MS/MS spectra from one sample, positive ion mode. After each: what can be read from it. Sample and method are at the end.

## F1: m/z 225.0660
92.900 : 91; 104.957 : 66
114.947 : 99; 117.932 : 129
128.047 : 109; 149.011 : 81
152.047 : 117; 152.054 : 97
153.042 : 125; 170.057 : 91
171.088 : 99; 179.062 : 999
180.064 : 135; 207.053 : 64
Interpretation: [M+H]+ of C13H8N2O2; best candidate, uncertain: phenazine-1-carboxylic acid, O=C(O)c1cccc2nc3ccccc3nc12. This scan alone may not settle the call. RT = 131 s.
Annotated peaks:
  179.062 = C12H7N2+ (loss of CH2O2)
Ranked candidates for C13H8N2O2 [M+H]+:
  phenazine-1-carboxylic acid, O=C(O)c1cccc2nc3ccccc3nc12 (0.64)
  phenazine-2-carboxylic acid, O=C(O)c1ccc2nc3ccccc3nc2c1 (0.03)
  benzo[c]cinnoline-4-carboxylic acid, O=C(O)c1cccc2c1nnc1ccccc12 (0.03)
  none of these (0.30)

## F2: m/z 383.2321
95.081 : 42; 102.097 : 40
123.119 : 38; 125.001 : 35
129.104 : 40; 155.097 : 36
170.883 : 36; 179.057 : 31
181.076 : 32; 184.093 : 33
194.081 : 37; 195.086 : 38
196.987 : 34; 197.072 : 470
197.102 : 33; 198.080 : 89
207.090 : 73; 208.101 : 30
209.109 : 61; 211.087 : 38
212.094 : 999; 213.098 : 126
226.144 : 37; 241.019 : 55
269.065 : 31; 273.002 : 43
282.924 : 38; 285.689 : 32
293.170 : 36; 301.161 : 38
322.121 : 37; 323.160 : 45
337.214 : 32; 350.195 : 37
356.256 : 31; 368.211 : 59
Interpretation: Ion formula probably C23H31N2O3+. This scan alone may not settle the call. RT = 392 s.
Annotated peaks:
  209.109 = C14H13N2+ (loss of C9H18O3)
  207.090 = C14H11N2+ (loss of C9H20O3)
  197.072 = C12H9N2O+ (loss of C11H22O2)
Ranked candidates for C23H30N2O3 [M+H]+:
  CCC(C)C(=O)C(CCC(C)=O)C(=N)c1c(O)ccc2cc(N(C)C)ccc12 (0.24)
  none of these (0.76)

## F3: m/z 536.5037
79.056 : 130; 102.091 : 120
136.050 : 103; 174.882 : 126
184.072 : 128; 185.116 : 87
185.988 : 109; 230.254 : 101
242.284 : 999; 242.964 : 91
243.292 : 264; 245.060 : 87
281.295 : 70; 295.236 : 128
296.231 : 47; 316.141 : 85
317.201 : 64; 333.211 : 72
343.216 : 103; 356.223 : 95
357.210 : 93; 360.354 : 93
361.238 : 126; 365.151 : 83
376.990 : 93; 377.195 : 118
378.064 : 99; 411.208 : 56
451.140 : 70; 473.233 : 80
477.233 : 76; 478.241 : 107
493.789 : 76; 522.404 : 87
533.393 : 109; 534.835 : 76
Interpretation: Ion formula probably C34H66NO3+. Some main peaks are unassigned, so the spectrum may be mixed. RT = 432 s

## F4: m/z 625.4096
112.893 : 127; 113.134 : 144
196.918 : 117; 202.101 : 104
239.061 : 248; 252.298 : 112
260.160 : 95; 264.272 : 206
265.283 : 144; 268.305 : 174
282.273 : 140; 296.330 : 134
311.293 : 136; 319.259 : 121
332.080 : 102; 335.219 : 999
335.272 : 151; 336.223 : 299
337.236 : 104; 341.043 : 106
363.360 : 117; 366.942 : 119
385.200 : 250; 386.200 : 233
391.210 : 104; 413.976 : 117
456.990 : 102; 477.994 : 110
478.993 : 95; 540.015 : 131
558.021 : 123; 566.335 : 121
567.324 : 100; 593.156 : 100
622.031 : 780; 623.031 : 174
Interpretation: Precursor loses C3H9N to 566.335. Fragments with one fitting formula: 113.134 C8H17+. RT = 646 s

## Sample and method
Organism listed for the study: Homo sapiens
MS platform: maXis
Preparation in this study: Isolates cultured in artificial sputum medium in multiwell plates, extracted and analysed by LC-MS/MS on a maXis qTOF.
Material: culture
Medium: artificial sputum medium
Project: CF Strains ASM Media
Accession: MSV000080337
